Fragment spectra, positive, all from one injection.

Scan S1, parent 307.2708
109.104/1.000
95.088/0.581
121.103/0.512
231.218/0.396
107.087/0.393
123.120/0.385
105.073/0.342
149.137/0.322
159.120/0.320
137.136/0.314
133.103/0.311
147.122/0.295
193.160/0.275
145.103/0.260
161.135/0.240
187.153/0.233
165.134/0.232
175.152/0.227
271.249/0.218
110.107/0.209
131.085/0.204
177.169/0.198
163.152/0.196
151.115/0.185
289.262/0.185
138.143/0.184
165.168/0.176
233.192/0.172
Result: Losses from the precursor: 2 H2O to 271.249. Elutes at 9.7 min.

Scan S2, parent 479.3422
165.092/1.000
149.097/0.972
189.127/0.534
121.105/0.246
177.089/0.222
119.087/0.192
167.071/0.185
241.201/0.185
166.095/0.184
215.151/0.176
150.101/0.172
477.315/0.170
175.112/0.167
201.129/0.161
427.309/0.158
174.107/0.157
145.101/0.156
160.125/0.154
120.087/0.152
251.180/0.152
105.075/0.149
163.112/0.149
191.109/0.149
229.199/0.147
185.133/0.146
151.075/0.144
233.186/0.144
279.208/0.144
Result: By mass alone: 163.112 C11H15O+, 145.101 C11H13+. Elutes at 8.3 min.

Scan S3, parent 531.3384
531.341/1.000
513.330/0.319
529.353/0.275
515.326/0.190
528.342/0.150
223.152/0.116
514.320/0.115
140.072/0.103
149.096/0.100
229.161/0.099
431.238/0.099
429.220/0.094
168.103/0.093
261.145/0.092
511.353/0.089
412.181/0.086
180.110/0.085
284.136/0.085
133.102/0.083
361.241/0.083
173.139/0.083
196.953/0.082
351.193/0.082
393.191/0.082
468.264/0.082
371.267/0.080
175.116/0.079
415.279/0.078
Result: Losses from the precursor: H2O to 513.330. By mass alone: 149.096 C10H13O+, 133.102 C10H13+. Elutes at 9.0 min.

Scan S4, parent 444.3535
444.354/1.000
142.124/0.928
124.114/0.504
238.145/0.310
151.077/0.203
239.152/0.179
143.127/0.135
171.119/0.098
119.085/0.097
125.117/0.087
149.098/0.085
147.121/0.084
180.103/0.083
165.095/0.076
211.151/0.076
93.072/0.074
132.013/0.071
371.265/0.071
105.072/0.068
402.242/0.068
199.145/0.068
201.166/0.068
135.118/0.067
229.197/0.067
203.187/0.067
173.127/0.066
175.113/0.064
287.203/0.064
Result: No annotation. Elutes at 8.3 min.

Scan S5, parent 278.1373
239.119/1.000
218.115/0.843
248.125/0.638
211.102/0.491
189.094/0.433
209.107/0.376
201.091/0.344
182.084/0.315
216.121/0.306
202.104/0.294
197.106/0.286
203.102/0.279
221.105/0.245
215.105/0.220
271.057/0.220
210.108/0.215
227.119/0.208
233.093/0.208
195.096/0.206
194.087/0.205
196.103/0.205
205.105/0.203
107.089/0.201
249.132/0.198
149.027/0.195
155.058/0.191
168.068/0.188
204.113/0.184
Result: Losses from the precursor: CH2O to 248.125, C2H4O2 to 218.115. Elutes at 8.2 min.

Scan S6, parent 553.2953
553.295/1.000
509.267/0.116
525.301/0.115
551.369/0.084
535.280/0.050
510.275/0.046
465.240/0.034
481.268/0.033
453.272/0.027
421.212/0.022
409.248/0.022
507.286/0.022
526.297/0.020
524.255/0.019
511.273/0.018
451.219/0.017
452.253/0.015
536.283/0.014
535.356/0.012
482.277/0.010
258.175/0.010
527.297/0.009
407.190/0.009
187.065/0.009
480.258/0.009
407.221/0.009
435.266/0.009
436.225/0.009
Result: Losses from the precursor: CO to 525.301, CH2O2 to 507.286. Elutes at 10.2 min.

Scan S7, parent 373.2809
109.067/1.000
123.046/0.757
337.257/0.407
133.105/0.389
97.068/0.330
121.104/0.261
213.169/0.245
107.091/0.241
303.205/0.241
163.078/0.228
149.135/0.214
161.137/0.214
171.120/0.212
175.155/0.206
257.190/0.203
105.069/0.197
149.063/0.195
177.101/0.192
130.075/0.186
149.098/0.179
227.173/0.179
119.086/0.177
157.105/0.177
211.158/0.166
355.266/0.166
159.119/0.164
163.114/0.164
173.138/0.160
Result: By mass alone: 173.138 C7H17N4O+, 119.086 C9H11+. Elutes at 9.5 min.

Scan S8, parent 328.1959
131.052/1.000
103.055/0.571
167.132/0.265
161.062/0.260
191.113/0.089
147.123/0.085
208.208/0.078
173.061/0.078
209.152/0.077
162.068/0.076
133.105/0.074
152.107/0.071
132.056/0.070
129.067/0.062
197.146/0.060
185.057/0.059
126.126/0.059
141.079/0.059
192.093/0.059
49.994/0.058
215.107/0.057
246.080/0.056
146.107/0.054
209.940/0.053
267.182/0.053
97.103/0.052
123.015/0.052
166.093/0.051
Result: By mass alone: 152.107 C9H14NO+, 147.123 C5H15N4O+, 103.055 C8H7+. Elutes at 9.0 min.

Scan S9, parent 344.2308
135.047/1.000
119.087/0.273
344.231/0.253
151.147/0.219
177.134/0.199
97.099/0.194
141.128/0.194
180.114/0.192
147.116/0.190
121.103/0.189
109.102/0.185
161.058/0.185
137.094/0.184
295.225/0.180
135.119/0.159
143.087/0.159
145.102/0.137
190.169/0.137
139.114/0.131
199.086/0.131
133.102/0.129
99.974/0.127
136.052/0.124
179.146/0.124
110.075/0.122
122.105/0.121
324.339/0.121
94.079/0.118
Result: By mass alone: 147.116 C11H15+, 141.128 C9H17O+, 109.102 C8H13+. Elutes at 9.9 min.

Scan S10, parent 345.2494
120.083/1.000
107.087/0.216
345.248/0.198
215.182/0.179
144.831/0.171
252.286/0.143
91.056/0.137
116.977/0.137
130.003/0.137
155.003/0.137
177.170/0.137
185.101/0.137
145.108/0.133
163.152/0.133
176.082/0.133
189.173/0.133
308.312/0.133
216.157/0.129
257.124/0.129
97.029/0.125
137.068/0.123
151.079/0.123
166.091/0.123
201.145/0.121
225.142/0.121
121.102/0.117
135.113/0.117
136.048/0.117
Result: By mass alone: 121.102 C9H13+, 97.029 C5H5O2+. Elutes at 10.1 min.

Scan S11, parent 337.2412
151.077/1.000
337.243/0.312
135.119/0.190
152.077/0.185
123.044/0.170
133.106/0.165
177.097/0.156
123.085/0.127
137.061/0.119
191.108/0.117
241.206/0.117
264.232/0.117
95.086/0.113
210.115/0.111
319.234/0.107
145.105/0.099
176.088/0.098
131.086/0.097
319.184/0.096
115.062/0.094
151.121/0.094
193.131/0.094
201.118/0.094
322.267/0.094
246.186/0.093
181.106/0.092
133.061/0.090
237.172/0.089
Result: Ranked ion formulas (unconfirmed): C17H37O4S+, score 0.09. By mass alone: 131.086 C10H11+, 95.086 C7H11+. Elutes at 8.6 min.

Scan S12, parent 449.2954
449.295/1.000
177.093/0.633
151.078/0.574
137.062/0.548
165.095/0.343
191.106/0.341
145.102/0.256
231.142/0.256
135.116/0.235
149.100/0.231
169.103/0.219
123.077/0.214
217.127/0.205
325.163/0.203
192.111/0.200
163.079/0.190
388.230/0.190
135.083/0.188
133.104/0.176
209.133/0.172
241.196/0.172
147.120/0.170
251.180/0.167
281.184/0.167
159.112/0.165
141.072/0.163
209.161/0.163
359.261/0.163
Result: By mass alone: 135.116 C10H15+. Elutes at 8.8 min.

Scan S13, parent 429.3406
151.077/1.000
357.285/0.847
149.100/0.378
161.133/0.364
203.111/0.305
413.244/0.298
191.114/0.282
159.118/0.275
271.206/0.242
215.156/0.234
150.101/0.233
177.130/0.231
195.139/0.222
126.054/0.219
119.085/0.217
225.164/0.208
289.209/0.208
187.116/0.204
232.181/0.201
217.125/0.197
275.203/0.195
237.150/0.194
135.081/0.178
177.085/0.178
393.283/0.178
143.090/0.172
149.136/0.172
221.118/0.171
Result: By mass alone: 161.133 C12H17+, 135.081 C9H11O+. Elutes at 8.3 min.

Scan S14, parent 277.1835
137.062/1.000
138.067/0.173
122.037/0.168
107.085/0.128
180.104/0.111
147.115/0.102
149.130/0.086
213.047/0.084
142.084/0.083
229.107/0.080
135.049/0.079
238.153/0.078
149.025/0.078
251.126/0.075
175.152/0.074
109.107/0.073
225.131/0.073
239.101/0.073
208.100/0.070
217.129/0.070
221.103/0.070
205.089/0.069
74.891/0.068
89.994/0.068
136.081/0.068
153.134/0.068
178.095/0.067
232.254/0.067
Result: Ranked ion formulas (unconfirmed): C14H29O3S+, score 0.11. Elutes at 8.5 min.

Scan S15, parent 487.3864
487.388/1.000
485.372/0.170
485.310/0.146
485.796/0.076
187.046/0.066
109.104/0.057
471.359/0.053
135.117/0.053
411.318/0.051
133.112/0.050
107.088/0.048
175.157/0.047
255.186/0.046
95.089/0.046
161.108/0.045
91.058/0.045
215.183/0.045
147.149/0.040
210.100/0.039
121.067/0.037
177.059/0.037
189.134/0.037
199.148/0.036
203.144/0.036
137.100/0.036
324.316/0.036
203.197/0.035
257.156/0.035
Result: By mass alone: 147.149 C7H19N2O+, 135.117 C10H15+. Elutes at 9.9 min.

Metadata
Organisms in the study include: Homo sapiens, Rattus norvegicus
Mass spectrometer: maXis
Preparation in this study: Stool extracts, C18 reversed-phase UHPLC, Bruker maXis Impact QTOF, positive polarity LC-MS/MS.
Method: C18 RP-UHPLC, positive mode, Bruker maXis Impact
Material: stool
Study: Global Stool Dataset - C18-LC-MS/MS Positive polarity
